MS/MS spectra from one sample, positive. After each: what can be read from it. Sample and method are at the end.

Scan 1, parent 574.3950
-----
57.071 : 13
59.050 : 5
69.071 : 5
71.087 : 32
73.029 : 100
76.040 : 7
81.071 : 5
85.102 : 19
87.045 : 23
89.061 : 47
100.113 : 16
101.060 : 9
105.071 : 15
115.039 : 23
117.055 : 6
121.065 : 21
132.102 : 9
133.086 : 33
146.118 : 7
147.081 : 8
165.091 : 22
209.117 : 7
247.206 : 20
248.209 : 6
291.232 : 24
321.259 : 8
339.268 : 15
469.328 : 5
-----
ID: [M+NH4]+ of C30H52O9; a weak lead is CCCCCCCCCc1ccc(OCCOCCOCCOCCOCCOCCOCCC(=O)O)cc1 or something close to it. Estimated probability 0.51. RT = 16.5 min.
Fragment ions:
57.071 = C4H9+
59.050 = C3H7O+
69.071 = C5H9+
71.087 = C5H11+
73.029 = C3H5O2+
81.071 = C6H9+
85.102 = C6H13+
87.045 = C4H7O2+
89.061 = C4H9O2+
101.060 = C5H9O2+
105.071 = C8H9+
115.039 = C5H7O3+
117.055 = C5H9O3+
121.065 = C8H9O+
133.086 = C6H13O3+
147.081 = C10H11O+
165.091 = C10H13O2+
209.117 = C12H17O3+
247.206 = C17H27O+
291.232 = C19H31O2+
Possible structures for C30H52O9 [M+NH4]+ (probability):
CCCCCCCCCc1ccc(OCCOCCOCCOCCOCCOCCOCCC(=O)O)cc1: 21%
CCCCCCCCCc1ccc(OCCOCCOCCOCCOCCOCCOCCOC=O)cc1 (in silico): 5%
other: 74%

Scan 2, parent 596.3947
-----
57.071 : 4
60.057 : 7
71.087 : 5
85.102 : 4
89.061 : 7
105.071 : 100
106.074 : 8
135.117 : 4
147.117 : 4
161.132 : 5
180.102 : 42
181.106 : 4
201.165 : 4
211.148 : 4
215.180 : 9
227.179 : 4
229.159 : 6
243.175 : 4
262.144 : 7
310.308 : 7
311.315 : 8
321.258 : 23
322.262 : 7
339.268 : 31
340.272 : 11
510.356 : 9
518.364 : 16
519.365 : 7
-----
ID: Likely formula C36H53NO6 ([M+H]+, ion C36H54NO6+). Likely class: Steroids and steroid derivatives. Estimated probability 0.89. RT = 16.4 min.
Fragment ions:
71.087 = C5H11+
105.071 = C8H9+
135.117 = C10H15+
161.132 = C12H17+
180.102 = C10H14NO2+
201.165 = C15H21+
211.148 = C16H19+
215.180 = C16H23+
229.159 = C16H21O+
243.175 = C17H23O+
262.144 = C15H20NO3+
321.258 = C24H33+
339.268 = C24H35O+
518.364 = C34H48NO3+ loss of C2H6O3

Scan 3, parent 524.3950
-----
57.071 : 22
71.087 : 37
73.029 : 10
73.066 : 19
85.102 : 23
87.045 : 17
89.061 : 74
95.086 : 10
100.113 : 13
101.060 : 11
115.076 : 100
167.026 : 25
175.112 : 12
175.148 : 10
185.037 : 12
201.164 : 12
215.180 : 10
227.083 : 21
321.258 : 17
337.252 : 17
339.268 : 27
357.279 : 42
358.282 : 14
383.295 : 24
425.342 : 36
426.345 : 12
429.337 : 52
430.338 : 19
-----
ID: Likely formula C30H50O6 ([M+NH4]+, ion C30H54NO6+). Likely class: Steroids and steroid derivatives. Estimated probability 0.90. RT = 16.5 min.
Fragment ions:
71.087 = C5H11+
73.029 = C3H5O2+
73.066 = C4H9O+
85.102 = C6H13+
87.045 = C4H7O2+
95.086 = C7H11+
101.060 = C5H9O2+
115.076 = C6H11O2+
175.112 = C12H15O+
175.148 = C13H19+
201.164 = C15H21+
215.180 = C16H23+
425.342 = C29H45O2+ loss of CH9NO4
429.337 = C28H45O3+ loss of C2H9NO3

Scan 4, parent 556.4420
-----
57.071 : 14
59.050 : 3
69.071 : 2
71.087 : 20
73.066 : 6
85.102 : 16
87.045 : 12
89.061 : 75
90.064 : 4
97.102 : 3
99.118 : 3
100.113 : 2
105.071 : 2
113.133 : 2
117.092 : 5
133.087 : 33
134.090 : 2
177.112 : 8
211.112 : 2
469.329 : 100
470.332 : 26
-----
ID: Likely formula C28H58O9 ([M+NH4]+, ion C28H62NO9+). Likely class: Organooxygen compounds. Estimated probability 1.00. RT = 16.4 min.
Fragment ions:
71.087 = C5H11+
73.066 = C4H9O+
85.102 = C6H13+
87.045 = C4H7O2+
89.061 = C4H9O2+
117.092 = C6H13O2+
133.087 = C6H13O3+
177.112 = C8H17O4+
Possible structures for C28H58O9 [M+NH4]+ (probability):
Octaethylene glycol monododecyl ether, CCCCCCCCCCCCOCCOCCOCCOCCOCCOCCOCCOCCO: 50%
CCCCCCOCCOCCOCCOCCOCCOCCOCCOCCOCCCCCC: 5%
CCCCCCCCCCCCC(O)COCCOCCOCCOCCOCCOCCOCCO: 5%
other: 40%

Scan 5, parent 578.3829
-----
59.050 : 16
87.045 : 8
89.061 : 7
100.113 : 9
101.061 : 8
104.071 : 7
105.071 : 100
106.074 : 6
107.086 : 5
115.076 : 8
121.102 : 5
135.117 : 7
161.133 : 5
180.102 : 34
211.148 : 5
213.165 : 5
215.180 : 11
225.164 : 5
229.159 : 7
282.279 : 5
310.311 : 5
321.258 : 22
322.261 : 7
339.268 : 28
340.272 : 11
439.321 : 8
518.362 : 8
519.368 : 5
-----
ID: Tentative composition C36H52NO5+. This ion alone may not settle the call. Estimated probability 0.87. RT = 16.5 min.
Fragment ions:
87.045 = C4H7O2+
100.113 = C6H14N+
101.061 = C5H9O2+
104.071 = C4H10NO2+
105.071 = C8H9+
107.086 = C8H11+
115.076 = C6H11O2+
121.102 = C9H13+
135.117 = C10H15+
161.133 = C12H17+
180.102 = C10H14NO2+
211.148 = C16H19+
213.165 = C16H21+
215.180 = C16H23+
225.164 = C17H21+
229.159 = C16H21O+
282.279 = C18H36NO+
310.311 = C20H40NO+
321.258 = C24H33+
339.268 = C24H35O+
439.321 = C29H43O3+ loss of C7H9NO2
518.362 = C34H48NO3+ loss of C2H4O2

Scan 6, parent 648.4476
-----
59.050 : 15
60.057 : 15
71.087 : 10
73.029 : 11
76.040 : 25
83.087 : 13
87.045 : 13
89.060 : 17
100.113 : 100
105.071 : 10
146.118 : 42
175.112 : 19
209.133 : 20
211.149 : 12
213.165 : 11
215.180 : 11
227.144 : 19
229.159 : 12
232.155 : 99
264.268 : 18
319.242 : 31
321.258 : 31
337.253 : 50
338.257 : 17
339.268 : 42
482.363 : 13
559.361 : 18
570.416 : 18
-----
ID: Tentative composition C37H62NO8+. Estimated probability 0.83. RT = 16.5 min.
Fragment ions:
59.050 = C3H7O+
71.087 = C5H11+
73.029 = C3H5O2+
76.040 = C2H6NO2+
83.087 = C6H11+
87.045 = C4H7O2+
100.113 = C6H14N+
105.071 = C8H9+
146.118 = C7H16NO2+
175.112 = C12H15O+
209.133 = C16H17+
211.149 = C16H19+
213.165 = C16H21+
215.180 = C16H23+
227.144 = C16H19O+
229.159 = C16H21O+
232.155 = C11H22NO4+
319.242 = C24H31+
321.258 = C24H33+
337.253 = C24H33O+
339.268 = C24H35O+
482.363 = C31H48NO3+ loss of C6H14O5
570.416 = C35H56NO5+ loss of C2H6O3

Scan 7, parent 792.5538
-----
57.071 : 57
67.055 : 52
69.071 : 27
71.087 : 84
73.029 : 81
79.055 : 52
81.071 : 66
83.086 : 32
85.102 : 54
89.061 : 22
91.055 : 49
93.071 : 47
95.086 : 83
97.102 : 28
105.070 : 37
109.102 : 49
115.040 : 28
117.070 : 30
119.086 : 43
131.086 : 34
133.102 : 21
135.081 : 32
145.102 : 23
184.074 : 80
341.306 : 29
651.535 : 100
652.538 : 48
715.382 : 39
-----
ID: Ion formula C45H79NO8P+; adduct and structure open. Likely class: Glycerophospholipids. Estimated probability 0.99. RT = 16.5 min.
Fragment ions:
67.055 = C5H7+
69.071 = C5H9+
71.087 = C5H11+
73.029 = C3H5O2+
79.055 = C6H7+
81.071 = C6H9+
83.086 = C6H11+
85.102 = C6H13+
91.055 = C7H7+
93.071 = C7H9+
95.086 = C7H11+
97.102 = C7H13+
105.070 = C8H9+
109.102 = C8H13+
115.040 = C5H7O3+
117.070 = C9H9+
119.086 = C9H11+
131.086 = C10H11+
133.102 = C10H13+
135.081 = C9H11O+
145.102 = C11H13+
184.074 = C5H15NO4P+
341.306 = C21H41O3+

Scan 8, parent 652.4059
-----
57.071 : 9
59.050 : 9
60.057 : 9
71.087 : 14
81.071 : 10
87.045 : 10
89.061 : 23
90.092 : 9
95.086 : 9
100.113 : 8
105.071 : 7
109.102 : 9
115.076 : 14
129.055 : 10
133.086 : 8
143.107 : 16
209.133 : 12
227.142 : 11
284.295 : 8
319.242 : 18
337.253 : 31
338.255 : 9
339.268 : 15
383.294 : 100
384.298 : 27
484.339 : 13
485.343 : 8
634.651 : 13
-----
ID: Tentative composition C35H58NO10+. Estimated probability 0.58. RT = 16.4 min.
Fragment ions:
57.071 = C4H9+
59.050 = C3H7O+
71.087 = C5H11+
81.071 = C6H9+
87.045 = C4H7O2+
90.092 = C4H12NO+
95.086 = C7H11+
100.113 = C6H14N+
105.071 = C8H9+
109.102 = C8H13+
115.076 = C6H11O2+
129.055 = C6H9O3+
143.107 = C8H15O2+
209.133 = C16H17+
284.295 = C18H38NO+
319.242 = C24H31+
337.253 = C24H33O+
339.268 = C24H35O+
383.294 = C26H39O2+
484.339 = C27H48O7+•
485.343 = C34H45O2+ loss of CH13NO8

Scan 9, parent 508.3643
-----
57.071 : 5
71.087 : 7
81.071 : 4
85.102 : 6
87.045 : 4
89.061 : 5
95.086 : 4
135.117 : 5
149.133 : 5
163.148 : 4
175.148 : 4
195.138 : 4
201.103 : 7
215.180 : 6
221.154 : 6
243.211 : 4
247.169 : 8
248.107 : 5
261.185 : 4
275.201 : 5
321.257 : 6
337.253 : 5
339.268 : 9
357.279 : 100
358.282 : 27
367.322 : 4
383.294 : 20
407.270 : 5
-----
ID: Tentative composition C29H50NO6+. Estimated probability 0.59. RT = 16.5 min.
Fragment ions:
57.071 = C4H9+
71.087 = C5H11+
85.102 = C6H13+
87.045 = C4H7O2+
135.117 = C10H15+
149.133 = C11H17+
195.138 = C12H19O2+
215.180 = C16H23+
221.154 = C14H21O2+
247.169 = C16H23O2+
248.107 = C17H14NO+
261.185 = C17H25O2+
275.201 = C18H27O2+
357.279 = C24H37O2+ loss of C5H13NO4
367.322 = C23H43O3+ loss of C6H7NO3
383.294 = C26H39O2+ loss of C3H11NO4

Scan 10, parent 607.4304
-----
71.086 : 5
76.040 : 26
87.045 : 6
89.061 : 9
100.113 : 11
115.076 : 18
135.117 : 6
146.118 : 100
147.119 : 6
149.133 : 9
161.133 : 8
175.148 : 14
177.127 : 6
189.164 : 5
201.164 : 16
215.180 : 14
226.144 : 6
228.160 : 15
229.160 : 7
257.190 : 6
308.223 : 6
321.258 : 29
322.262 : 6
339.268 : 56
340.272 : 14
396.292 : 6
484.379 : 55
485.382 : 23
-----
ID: Likely formula C34H55NO7 ([M+NH4]+, ion C34H59N2O7+). Likely class: Steroids and steroid derivatives. Estimated probability 0.81. RT = 16.5 min.
Fragment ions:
71.086 = C5H11+
76.040 = C2H6NO2+
87.045 = C4H7O2+
100.113 = C6H14N+
115.076 = C6H11O2+
135.117 = C10H15+
146.118 = C7H16NO2+
149.133 = C11H17+
161.133 = C12H17+
175.148 = C13H19+
177.127 = C12H17O+
189.164 = C14H21+
201.164 = C15H21+
215.180 = C16H23+
226.144 = C12H20NO3+
228.160 = C12H22NO3+
229.160 = C16H21O+
257.190 = C18H25O+
308.223 = C18H30NO3+
321.258 = C24H33+
339.268 = C24H35O+
484.379 = C31H50NO3+ loss of C3H9NO4

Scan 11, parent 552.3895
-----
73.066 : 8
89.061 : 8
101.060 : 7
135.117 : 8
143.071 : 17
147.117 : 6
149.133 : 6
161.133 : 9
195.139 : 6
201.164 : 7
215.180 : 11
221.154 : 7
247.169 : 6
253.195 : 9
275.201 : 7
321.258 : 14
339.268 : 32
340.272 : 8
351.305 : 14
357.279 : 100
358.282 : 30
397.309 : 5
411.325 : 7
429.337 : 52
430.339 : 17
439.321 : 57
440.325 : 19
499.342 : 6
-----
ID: Likely formula C31H50O7 ([M+NH4]+, ion C31H54NO7+). Estimated probability 0.70. RT = 16.5 min.
Fragment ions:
73.066 = C4H9O+
101.060 = C5H9O2+
135.117 = C10H15+
147.117 = C11H15+
149.133 = C11H17+
161.133 = C12H17+
195.139 = C12H19O2+
201.164 = C15H21+
215.180 = C16H23+
221.154 = C14H21O2+
247.169 = C16H23O2+
253.195 = C19H25+
275.201 = C18H27O2+
357.279 = C24H37O2+ loss of C7H17NO5
411.325 = C28H43O2+ loss of C3H11NO5
429.337 = C28H45O3+ loss of C3H9NO4
439.321 = C29H43O3+ loss of C2H11NO4
499.342 = C31H47O5+ loss of 2 H2O + NH3
Possible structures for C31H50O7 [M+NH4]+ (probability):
CC(CCC(=O)O)C1CCC2C3C(O)CC4CC(OC(=O)CCCCCC(=O)O)CCC4(C)C3CCC12C (in silico): 9%
CC(=O)OCCCC(C=O)OC(=O)CCC(C)C1CCC2C3CCC4CC(O)CCC4(C)C3CC(O)C12C: 4%
other: 87%

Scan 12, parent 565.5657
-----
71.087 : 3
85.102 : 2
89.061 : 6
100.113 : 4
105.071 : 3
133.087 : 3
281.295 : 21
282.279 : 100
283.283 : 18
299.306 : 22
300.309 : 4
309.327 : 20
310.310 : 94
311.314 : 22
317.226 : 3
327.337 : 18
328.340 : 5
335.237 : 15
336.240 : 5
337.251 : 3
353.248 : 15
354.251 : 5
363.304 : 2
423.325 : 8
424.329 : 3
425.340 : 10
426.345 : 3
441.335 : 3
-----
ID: [M+H]+ of C36H72N2O2; probably N-[2-(hexadecanoylamino)ethyl]octadecanamide, CCCCCCCCCCCCCCCCCC(=O)NCCNC(=O)CCCCCCCCCCCCCCC or a near isomer. Estimated probability 0.71. RT = 16.5 min.
Fragment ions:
100.113 = C6H14N+
281.295 = C18H37N2+
282.279 = C18H36NO+
299.306 = C18H39N2O+
309.327 = C20H41N2+
310.310 = C20H40NO+
327.337 = C20H43N2O+
Possible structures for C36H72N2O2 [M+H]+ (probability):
N-[2-(hexadecanoylamino)ethyl]octadecanamide, CCCCCCCCCCCCCCCCCC(=O)NCCNC(=O)CCCCCCCCCCCCCCC: 71%
other: 29%

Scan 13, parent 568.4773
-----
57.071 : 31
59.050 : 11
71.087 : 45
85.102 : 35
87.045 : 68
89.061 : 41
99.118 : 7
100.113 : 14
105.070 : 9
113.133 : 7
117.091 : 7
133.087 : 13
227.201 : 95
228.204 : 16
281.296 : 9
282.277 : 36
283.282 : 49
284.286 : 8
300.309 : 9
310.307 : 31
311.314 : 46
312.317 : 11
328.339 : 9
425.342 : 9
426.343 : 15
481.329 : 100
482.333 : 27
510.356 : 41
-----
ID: Likely formula C30H62O8 ([M+NH4]+, ion C30H66NO8+). RT = 16.5 min

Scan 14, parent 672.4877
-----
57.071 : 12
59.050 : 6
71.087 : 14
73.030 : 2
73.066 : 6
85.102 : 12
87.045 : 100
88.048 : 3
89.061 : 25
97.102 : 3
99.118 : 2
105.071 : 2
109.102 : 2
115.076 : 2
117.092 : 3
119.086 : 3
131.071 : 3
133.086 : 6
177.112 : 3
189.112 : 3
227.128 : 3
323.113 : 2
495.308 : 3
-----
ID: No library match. Candidate ion formulas, none certain: C33H70NO12+ (score 0.18, explains 68%). Fragments with one fitting formula: 133.086 C6H13O3+, 89.061 C4H9O2+, 87.045 C4H7O2+, 85.102 C6H13+. Possible markers: 89.061 (polyethylene glycol unit). RT = 16.5 min

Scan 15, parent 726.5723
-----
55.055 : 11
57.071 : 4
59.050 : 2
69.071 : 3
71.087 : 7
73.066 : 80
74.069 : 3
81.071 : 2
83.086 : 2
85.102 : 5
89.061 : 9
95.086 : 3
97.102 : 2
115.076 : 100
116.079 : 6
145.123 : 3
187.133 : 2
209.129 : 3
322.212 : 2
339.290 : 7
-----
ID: Likely formula C38H76O11 ([M+NH4]+, ion C38H80NO11+). Estimated probability 0.77. RT = 16.5 min.
Fragment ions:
71.087 = C5H11+
73.066 = C4H9O+
85.102 = C6H13+
115.076 = C6H11O2+
339.290 = C21H39O3+

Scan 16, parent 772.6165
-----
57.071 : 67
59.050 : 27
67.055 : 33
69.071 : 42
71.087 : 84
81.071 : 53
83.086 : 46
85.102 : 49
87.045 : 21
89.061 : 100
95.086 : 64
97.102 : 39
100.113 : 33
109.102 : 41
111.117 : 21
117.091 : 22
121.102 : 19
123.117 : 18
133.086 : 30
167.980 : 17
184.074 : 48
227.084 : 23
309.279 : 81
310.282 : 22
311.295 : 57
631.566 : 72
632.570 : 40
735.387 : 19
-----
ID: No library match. Formula: undetermined. Fragments with one fitting formula: 133.086 C6H13O3+, 123.117 C9H15+, 121.102 C9H13+, 111.117 C8H15+, 109.102 C8H13+, 100.113 C6H14N+, 97.102 C7H13+, 95.086 C7H11+, 89.061 C4H9O2+, 87.045 C4H7O2+, 85.102 C6H13+, 83.086 C6H11+, 81.071 C6H9+. Possible markers: 133.086 (polyethylene glycol unit), 89.061 (polyethylene glycol unit). RT = 16.4 min

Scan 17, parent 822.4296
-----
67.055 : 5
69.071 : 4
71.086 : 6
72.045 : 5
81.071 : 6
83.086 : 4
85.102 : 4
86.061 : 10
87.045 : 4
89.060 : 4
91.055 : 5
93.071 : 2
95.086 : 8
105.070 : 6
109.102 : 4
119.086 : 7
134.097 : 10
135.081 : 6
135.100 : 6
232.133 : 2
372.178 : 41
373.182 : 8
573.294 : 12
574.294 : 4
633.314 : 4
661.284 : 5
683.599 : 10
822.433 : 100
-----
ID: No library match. Formula: undetermined. Fragments with one fitting formula: 135.081 C9H11O+, 134.097 C9H12N+, 119.086 C9H11+, 109.102 C8H13+, 105.070 C8H9+, 95.086 C7H11+, 93.071 C7H9+, 91.055 C7H7+, 89.060 C4H9O2+, 87.045 C4H7O2+, 86.061 C4H8NO+, 85.102 C6H13+, 83.086 C6H11+, 81.071 C6H9+, 72.045 C3H6NO+, 71.086 C5H11+, 69.071 C5H9+, 67.055 C5H7+. RT = 16.4 min

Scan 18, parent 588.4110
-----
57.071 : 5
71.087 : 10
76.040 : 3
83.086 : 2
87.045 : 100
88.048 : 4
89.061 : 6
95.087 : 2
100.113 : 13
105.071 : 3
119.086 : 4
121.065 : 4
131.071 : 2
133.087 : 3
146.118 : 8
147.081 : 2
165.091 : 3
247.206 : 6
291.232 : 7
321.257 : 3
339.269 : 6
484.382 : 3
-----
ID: Tentatively CCCCCCCCCc1ccc(OCCOCCOCCOCCOCCOCCOCCOC(C)=O)cc1 (C31H54O9, [M+NH4]+). Likely class: Phenol ethers. Estimated probability 0.66. RT = 16.5 min.
Fragment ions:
71.087 = C5H11+
87.045 = C4H7O2+
247.206 = C17H27O+
291.232 = C19H31O2+
Possible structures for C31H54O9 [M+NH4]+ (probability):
CCCCCCCCCc1ccc(OCCOCCOCCOCCOCCOCCOCCOC(C)=O)cc1: 66%
other: 34%

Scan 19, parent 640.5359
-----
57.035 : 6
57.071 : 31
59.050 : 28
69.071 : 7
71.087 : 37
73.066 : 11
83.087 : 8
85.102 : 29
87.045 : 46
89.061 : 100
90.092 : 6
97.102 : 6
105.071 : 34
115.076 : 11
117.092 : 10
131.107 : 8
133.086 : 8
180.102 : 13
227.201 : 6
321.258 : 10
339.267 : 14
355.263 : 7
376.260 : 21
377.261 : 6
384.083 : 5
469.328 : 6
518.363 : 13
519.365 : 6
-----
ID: Likely formula C34H70O9 ([M+NH4]+, ion C34H74NO9+). Likely class: Organooxygen compounds. Estimated probability 0.93. RT = 16.4 min.
Fragment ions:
57.035 = C3H5O+
69.071 = C5H9+
71.087 = C5H11+
73.066 = C4H9O+
83.087 = C6H11+
85.102 = C6H13+
87.045 = C4H7O2+
97.102 = C7H13+
105.071 = C8H9+
115.076 = C6H11O2+
117.092 = C6H13O2+
131.107 = C7H15O2+
180.102 = C10H14NO2+
227.201 = C14H27O2+
321.258 = C24H33+
Possible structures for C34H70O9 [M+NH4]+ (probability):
CCCCCCCCCCCCCCCCCCOCCOCCOCCOCCOCCOCCOCCOCCO: 7%
CCCCCCCCCCCCCOCC(C)OCC(C)OCC(C)OCC(C)OCC(C)OCCOCCOCCO: 5%
CCCCCCCCCCCCCCOCC(C)OCC(C)OCC(C)OCC(C)OCCOCCOCCOCCO: 4%
CCCCCCCCCCCCOCC(C)OCC(C)OCC(C)OCC(C)OCC(C)OCC(C)OCCOCCO: 4%
other: 80%

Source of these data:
Organism or sample type: Fusarium fujikuroi
Acquired on: Q Exactive
Sample metadata: treatment: unconditioned medium control; medium: high-nitrogen ICI medium (60 mM NH4NO3); material: culture extract
Data set: Fusarium
Keywords: Co-Culture 10% ICI 100% ICI
